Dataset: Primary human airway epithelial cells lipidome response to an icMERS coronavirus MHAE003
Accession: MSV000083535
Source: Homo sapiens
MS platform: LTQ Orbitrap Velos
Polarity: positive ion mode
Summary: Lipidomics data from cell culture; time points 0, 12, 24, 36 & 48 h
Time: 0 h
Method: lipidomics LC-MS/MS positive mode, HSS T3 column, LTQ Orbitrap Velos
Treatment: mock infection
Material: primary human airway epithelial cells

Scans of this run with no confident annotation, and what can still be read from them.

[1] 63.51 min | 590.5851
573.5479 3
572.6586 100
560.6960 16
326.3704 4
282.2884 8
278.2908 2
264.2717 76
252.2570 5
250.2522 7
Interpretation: Ion formula probably C39H76NO2+. Some main peaks are unassigned, so the spectrum may be mixed.

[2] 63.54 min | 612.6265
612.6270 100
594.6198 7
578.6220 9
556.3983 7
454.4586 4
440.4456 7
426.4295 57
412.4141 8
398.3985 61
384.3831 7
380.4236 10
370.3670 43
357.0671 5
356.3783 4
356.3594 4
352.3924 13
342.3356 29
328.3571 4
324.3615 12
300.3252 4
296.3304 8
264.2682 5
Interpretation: Ion formula probably C39H82NO3+.
Fragment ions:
612.6270 = C39H82NO3+ precursor
594.6198 = C39H80NO2+
454.4586 = C29H60NO2+
440.4456 = C28H58NO2+
426.4295 = C27H56NO2+
412.4141 = C26H54NO2+
398.3985 = C25H52NO2+
384.3831 = C24H50NO2+
380.4236 = C26H54N+
370.3670 = C23H48NO2+
352.3924 = C24H50N+
342.3356 = C21H44NO2+
328.3571 = C21H46NO+
324.3615 = C22H46N+
300.3252 = C19H42NO+
296.3304 = C20H42N+
264.2682 = C18H34N+

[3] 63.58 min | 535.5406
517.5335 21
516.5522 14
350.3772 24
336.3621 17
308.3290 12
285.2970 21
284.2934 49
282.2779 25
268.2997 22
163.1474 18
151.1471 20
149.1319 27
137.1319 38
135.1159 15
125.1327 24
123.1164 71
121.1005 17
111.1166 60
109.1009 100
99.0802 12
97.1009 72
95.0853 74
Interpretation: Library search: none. Candidate ion formulas, none certain: C36H71O2+, score 0.83. Assuming C36H71O2+: peaks explained: 517.5335 C36H69O+, 163.1474 C12H19+, 151.1471 C11H19+, 149.1319 C11H17+, 137.1319 C10H17+, 135.1159 C10H15+, 125.1327 C9H17+, 123.1164 C9H15+, 121.1005 C9H13+, 111.1166 C8H15+, 109.1009 C8H13+, 99.0802 C6H11O+, 97.1009 C7H13+, 95.0853 C7H11+. Precursor loses H2O to 517.5335.
